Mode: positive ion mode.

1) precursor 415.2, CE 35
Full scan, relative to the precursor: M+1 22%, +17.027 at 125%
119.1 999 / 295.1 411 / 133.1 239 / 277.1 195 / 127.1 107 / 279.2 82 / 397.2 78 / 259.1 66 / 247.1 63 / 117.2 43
Tentative composition C24H31O6+. This spectrum alone may not be enough to confirm it. RT = 40.6 min

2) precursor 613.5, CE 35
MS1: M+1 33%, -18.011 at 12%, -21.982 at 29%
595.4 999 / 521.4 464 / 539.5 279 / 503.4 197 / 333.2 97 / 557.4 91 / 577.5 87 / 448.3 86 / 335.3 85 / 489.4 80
Tentative composition C39H65O5+. This spectrum alone may not be enough to confirm it. RT = 44.1 min

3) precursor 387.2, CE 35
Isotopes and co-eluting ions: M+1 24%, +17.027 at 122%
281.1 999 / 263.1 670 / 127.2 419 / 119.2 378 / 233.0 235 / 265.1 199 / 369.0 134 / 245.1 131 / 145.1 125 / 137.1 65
Tentative composition C22H27O6+. This spectrum alone may not be enough to confirm it. RT = 36.4 min

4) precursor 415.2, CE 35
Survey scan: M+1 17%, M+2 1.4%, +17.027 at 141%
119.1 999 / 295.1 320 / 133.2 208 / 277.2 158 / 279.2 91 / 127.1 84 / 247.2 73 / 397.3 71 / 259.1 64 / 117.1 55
Tentative composition C24H31O6+. This spectrum alone may not be enough to confirm it. RT = 40.5 min

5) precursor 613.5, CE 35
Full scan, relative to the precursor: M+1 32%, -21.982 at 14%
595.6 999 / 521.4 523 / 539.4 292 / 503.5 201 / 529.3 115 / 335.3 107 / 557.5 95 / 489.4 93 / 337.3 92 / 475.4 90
Tentative composition C39H65O5+. This spectrum alone may not be enough to confirm it. RT = 44.2 min

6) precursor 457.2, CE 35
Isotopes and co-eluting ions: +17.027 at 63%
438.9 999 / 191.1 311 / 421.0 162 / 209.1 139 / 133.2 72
Tentative composition C22H33O10+. This spectrum alone may not be enough to confirm it. RT = 24.3 min

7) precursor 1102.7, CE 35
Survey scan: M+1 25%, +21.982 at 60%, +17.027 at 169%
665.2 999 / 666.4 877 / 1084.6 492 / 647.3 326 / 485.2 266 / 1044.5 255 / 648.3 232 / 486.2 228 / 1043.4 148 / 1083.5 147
Tentative composition C56H100N3O18+. This spectrum alone may not be enough to confirm it. RT = 21.7 min

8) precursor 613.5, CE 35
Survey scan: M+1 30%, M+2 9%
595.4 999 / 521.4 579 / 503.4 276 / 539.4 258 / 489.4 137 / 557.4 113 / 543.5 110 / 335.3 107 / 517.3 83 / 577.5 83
Tentative composition C39H65O5+. This spectrum alone may not be enough to confirm it. RT = 44.3 min

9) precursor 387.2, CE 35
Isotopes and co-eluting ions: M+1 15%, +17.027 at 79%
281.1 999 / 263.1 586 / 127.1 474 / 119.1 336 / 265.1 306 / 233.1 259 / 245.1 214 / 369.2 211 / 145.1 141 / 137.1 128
Tentative composition C22H27O6+. This spectrum alone may not be enough to confirm it. RT = 36.6 min

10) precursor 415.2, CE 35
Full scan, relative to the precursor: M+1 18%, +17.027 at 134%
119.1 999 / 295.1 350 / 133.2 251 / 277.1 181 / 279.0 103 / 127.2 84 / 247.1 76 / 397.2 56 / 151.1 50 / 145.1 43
Tentative composition C24H31O6+. This spectrum alone may not be enough to confirm it. RT = 40.6 min

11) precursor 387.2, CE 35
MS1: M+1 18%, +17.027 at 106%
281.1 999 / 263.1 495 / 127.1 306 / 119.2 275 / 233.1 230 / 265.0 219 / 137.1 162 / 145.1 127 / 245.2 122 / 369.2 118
Tentative composition C22H27O6+. This spectrum alone may not be enough to confirm it. RT = 36.5 min

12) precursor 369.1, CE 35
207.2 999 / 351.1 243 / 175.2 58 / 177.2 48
Tentative composition C17H21O9+. This spectrum alone may not be enough to confirm it. RT = 19.0 min

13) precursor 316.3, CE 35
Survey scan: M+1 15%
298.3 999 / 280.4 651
Tentative composition C18H38NO3+. This spectrum alone may not be enough to confirm it. RT = 33.7 min

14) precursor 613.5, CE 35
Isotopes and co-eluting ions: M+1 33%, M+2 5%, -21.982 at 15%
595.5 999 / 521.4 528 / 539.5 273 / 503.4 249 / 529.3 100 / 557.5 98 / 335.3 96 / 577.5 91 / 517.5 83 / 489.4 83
Tentative composition C39H65O5+. This spectrum alone may not be enough to confirm it. RT = 44.2 min

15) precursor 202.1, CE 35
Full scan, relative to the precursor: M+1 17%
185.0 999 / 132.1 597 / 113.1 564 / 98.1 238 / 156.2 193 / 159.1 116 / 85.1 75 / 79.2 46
Tentative composition C9H16NO2S+. This spectrum alone may not be enough to confirm it. RT = 21.1 min

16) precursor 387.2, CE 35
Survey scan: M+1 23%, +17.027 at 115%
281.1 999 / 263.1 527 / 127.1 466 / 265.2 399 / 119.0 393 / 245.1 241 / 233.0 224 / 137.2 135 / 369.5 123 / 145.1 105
Tentative composition C22H27O6+. This spectrum alone may not be enough to confirm it. RT = 36.5 min

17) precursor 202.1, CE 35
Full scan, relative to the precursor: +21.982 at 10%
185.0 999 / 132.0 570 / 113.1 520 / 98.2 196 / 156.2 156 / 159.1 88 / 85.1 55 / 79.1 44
Tentative composition C9H16NO2S+. This spectrum alone may not be enough to confirm it. RT = 21.2 min

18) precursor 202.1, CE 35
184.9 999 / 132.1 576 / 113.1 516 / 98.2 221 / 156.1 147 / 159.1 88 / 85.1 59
Tentative composition C9H16NO2S+. This spectrum alone may not be enough to confirm it. RT = 21.2 min

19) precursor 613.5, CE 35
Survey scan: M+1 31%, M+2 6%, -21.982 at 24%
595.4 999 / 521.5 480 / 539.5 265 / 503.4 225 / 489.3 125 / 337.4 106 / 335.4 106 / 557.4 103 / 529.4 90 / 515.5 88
Tentative composition C39H65O5+. This spectrum alone may not be enough to confirm it. RT = 44.1 min

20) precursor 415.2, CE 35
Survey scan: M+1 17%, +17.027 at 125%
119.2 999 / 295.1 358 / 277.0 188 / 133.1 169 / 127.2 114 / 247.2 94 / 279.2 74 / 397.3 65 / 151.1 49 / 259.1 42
Tentative composition C24H31O6+. This spectrum alone may not be enough to confirm it. RT = 40.5 min

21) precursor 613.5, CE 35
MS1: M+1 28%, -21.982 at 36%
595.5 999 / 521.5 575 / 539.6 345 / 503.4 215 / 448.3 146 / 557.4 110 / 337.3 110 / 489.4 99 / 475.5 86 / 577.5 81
Tentative composition C39H65O5+. This spectrum alone may not be enough to confirm it. RT = 44.0 min

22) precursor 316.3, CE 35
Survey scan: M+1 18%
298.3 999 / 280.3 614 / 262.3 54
Tentative composition C18H38NO3+. This spectrum alone may not be enough to confirm it. RT = 33.7 min

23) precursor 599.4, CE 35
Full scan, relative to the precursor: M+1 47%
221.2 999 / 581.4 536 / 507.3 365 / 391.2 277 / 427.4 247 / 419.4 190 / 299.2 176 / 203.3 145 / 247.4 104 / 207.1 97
Tentative composition C40H55O4+. This spectrum alone may not be enough to confirm it. RT = 40.7 min

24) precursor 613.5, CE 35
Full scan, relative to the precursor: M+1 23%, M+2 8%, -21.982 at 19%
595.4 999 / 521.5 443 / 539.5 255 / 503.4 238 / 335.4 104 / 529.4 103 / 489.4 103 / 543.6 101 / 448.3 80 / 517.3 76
Tentative composition C39H65O5+. This spectrum alone may not be enough to confirm it. RT = 44.1 min

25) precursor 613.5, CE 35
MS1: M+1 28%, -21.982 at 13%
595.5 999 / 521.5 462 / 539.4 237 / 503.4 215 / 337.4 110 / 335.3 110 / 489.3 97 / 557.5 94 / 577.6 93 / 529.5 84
Tentative composition C39H65O5+. This spectrum alone may not be enough to confirm it. RT = 44.2 min

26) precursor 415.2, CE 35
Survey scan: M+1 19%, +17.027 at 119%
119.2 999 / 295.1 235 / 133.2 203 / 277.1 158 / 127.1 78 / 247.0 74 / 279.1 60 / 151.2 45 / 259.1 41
Tentative composition C24H31O6+. This spectrum alone may not be enough to confirm it. RT = 40.5 min

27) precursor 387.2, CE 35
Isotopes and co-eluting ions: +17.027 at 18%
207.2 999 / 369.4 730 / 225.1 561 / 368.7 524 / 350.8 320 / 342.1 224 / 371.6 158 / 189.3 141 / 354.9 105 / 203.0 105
Tentative composition C19H31O8+. This spectrum alone may not be enough to confirm it. RT = 19.6 min

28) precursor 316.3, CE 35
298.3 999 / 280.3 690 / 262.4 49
Tentative composition C18H38NO3+. This spectrum alone may not be enough to confirm it. RT = 33.8 min

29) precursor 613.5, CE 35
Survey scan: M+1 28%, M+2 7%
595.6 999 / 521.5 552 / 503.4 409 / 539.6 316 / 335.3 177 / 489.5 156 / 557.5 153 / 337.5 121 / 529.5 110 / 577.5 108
Tentative composition C39H65O5+. This spectrum alone may not be enough to confirm it. RT = 44.3 min

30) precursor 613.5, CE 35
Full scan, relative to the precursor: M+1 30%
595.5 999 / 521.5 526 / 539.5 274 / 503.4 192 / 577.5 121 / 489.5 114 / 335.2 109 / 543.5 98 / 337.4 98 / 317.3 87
Tentative composition C39H65O5+. This spectrum alone may not be enough to confirm it. RT = 44.4 min

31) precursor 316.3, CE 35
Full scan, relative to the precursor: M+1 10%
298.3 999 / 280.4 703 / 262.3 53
Tentative composition C18H38NO3+. This spectrum alone may not be enough to confirm it. RT = 33.6 min

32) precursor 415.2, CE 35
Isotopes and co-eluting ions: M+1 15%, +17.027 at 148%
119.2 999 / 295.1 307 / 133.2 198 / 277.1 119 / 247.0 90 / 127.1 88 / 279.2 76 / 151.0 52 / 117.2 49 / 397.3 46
Tentative composition C24H31O6+. This spectrum alone may not be enough to confirm it. RT = 40.4 min

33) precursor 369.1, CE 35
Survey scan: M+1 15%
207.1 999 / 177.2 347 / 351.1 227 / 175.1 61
Tentative composition C17H21O9+. This spectrum alone may not be enough to confirm it. RT = 19.0 min

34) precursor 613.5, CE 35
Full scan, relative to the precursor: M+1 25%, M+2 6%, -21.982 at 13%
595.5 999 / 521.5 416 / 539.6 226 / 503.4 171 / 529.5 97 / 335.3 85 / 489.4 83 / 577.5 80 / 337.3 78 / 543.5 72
Tentative composition C39H65O5+. This spectrum alone may not be enough to confirm it. RT = 44.3 min

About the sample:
Organism listed for the study: Brassica oleracea var. capitata
Mass spectrometer: LTQ-FT (Thermo Fisher Scientific)
Run details: organism: Brassica oleracea var. capitata; treatment: 6t compost; cultivar: YR Seisyun; tissue: leaf
Data set: Effect of compost for cabbage metabolites
